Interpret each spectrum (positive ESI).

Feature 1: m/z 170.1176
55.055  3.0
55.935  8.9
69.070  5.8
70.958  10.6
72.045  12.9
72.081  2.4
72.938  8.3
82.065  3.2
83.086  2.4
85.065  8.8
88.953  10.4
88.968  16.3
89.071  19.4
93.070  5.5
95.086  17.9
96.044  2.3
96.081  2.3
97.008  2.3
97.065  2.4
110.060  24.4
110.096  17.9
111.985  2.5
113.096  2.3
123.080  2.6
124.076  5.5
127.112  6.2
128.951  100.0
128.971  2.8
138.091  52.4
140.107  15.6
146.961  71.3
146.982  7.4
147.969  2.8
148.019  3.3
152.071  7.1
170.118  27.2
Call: C9H16NO2+; most likely C9H15NO2 as [M+H]+. No structure assigned. Some main peaks are unassigned, so the spectrum may be mixed. RT = 135 s

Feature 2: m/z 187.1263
60.045  37.5
72.081  88.1 <C4H10N+>
83.086  13.8 <C6H11+>
86.096  6.1 <C5H12N+>
87.056  26.2
88.022  100.0 <C3H6NS+>
114.092  29.1
153.112  6.4
159.113  65.9
187.127  23.3 <precursor>
Call: Tentatively 3-cyclohexyl-1,1-dimethylthiourea, CN(C)C(=S)NC1CCCCC1 (C9H18N2S, [M+H]+). Confidence 0.56. RT = 127 s.
Ranked candidates for C9H18N2S [M+H]+: 3-cyclohexyl-1,1-dimethylthiourea, CN(C)C(=S)NC1CCCCC1 (56%) | not listed (44%)

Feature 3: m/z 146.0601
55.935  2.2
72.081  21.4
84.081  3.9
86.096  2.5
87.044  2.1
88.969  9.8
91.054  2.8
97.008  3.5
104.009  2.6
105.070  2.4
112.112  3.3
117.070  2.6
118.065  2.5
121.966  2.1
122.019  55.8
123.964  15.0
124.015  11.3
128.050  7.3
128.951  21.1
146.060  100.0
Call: Tentative composition C9H8NO+. Some main peaks are unassigned, so the spectrum may be mixed. RT = 138 s

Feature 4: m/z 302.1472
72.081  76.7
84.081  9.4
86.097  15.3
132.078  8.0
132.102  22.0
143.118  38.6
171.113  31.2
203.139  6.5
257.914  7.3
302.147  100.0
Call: Low-mass fragments fit 171.113 C8H15N2O2+, 132.102 C6H14NO2+, 86.097 C5H12N+, 84.081 C5H10N+, 72.081 C4H10N+. Commonly read as 86.097 (leucine or isoleucine immonium), though other structures fit. RT = 136 s

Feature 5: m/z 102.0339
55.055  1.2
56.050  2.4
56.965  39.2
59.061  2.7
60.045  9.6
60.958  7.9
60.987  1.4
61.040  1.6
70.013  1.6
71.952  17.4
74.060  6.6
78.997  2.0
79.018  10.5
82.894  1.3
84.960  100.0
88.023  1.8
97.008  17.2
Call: No confident match or formula. RT = 129 s

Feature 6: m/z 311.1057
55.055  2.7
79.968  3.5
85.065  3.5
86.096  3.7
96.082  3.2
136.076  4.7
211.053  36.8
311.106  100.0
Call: Tentative formulas, best first: C14H19N2O4S+, score 0.74. If right, neutral C14H18N2O4S, [M+H]+. Under C14H19N2O4S+: fragment formulas: 211.053 C9H11N2O2S+, 136.076 C8H10NO+, 96.082 C6H10N+, 86.096 C5H12N+, 85.065 C5H9O+, 55.055 C4H7+. RT = 130 s

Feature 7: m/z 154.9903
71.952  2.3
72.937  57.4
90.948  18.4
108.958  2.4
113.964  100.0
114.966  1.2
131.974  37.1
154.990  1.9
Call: Likely inorganic or metal-containing ion. Confidence 0.80. RT = 133 s

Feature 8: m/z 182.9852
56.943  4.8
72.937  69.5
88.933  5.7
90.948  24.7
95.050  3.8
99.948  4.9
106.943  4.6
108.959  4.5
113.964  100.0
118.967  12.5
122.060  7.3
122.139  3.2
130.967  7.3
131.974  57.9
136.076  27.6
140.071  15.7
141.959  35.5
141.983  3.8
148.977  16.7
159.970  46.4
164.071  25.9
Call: Likely inorganic or metal-containing ion. Confidence 0.80. RT = 133 s

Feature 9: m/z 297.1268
57.978  1.6
84.960  2.9
120.081  100.0 <C8H10N+>
150.059  9.6 <C5H12NO2S+>
214.917  2.0
232.928  22.4
250.940  15.1
297.126  4.2 <precursor>
Call: Likely H-Phe-Met-OH, CSCCC(NC(=O)C(N)Cc1ccccc1)C(=O)O or a close isomer (C14H20N2O3S, [M+H]+). Likely class: Carboxylic acids and derivatives. Confidence 0.74. RT = 131 s.
Ranked candidates for C14H20N2O3S [M+H]+: H-Phe-Met-OH, CSCCC(NC(=O)C(N)Cc1ccccc1)C(=O)O (74%) | not listed (26%)

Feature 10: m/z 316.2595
62.902  4.3
72.993  5.1
85.040  5.3 <C3H5N2O+>
86.097  69.0 <C5H12N+>
98.097  10.7 <C6H12N+>
116.107  100.0 <C6H14NO+>
117.111  5.9
124.960  4.7
133.134  74.7 <C6H17N2O+>
156.139  33.6 <C9H18NO+>
184.135  5.5
260.280  7.2
268.227  5.3
316.260  56.5 <precursor>
Call: C16H34N3O3+; most likely C16H33N3O3 as [M+H]+. No structure assigned. This scan alone may not settle the call. Confidence 0.76. RT = 139 s

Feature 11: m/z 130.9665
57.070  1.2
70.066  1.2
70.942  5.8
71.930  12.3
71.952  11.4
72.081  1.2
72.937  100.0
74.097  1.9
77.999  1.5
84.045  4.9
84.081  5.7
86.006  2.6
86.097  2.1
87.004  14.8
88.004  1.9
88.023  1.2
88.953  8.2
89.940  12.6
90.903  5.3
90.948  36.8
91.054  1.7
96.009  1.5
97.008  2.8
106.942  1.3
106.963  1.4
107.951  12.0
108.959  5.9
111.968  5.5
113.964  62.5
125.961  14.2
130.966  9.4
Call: Likely inorganic or metal-containing ion. Confidence 0.80. RT = 138 s

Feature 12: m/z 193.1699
58.066  10.8 <C3H8N+>
71.086  14.9 <C5H11+>
105.069  1.0
111.968  3.3
123.092  100.0 <C7H11N2+>
124.095  2.9
133.101  6.0 <C10H13+>
135.044  36.5
146.060  10.3
147.064  15.7
193.170  92.5 <precursor>
Call: Tentative composition C12H21N2+. Confidence 0.88. RT = 139 s

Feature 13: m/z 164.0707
60.892  1.6
84.960  2.3
91.054  2.9 <C7H7+>
100.025  11.4
118.036  2.3
119.086  3.1
136.076  28.4 <C8H10NO+>
139.983  9.3
146.061  4.3 <C9H8NO+>
164.071  100.0 <precursor>
Call: Tentative composition C9H10NO2+. This scan alone may not settle the call. Confidence 0.87. RT = 137 s.
Ranked candidates for C9H9NO2 [M+H]+: CN1CC2=C(C(=O)CC=C2)C1=O (13%) | O=CNC=Cc1ccc(O)cc1 (11%) | 4-(aziridin-1-yl)-5-methylcyclohexa-3,5-diene-1,2-dione, CC1=CC(=O)C(=O)C=C1N1CC1 (5%) | N-[(E)-2-(3-hydroxyphenyl)ethenyl]formamide, O=CNC=Cc1cccc(O)c1 (5%) | not listed (66%)

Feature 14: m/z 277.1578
53.895  3.2
70.065  38.3 <C4H8N+>
118.069  100.0 <C5H12NS+>
273.723  4.2
277.159  10.5 <precursor>
Call: Tentative composition C12H25N2O3S+. Likely class: Carboxylic acids and derivatives. Confidence 0.68. RT = 126 s.
Ranked candidates for C12H24N2O3S [M+H]+: CNC(CCSC)C(=O)NC(CC(C)C)C(=O)O (in silico) (10%) | CCC(C)C(NC(=O)C(CCSC)NC)C(=O)O (in silico) (3%) | CSCCCC(N)C(=O)NC(CC(C)C)C(=O)O (in silico) (3%) | not listed (84%)

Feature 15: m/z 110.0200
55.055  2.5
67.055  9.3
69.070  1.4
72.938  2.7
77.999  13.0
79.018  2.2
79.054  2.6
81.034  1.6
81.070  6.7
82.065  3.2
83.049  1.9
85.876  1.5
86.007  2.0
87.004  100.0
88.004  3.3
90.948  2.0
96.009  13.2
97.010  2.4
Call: Probably not a sample metabolite as such: magnesium adduct ion, MgC2H4N3O+. This scan alone may not settle the call. Confidence 0.90. RT = 131 s

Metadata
Sample origin: Rattus norvegicus
Acquired on: Q Exactive
Preparation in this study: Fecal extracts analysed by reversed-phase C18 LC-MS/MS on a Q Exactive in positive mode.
Sample metadata: treatment: prebiotic diet; setting: normal light-dark cycle; material: feces
Dataset: ONR Primary - Rat - fecal
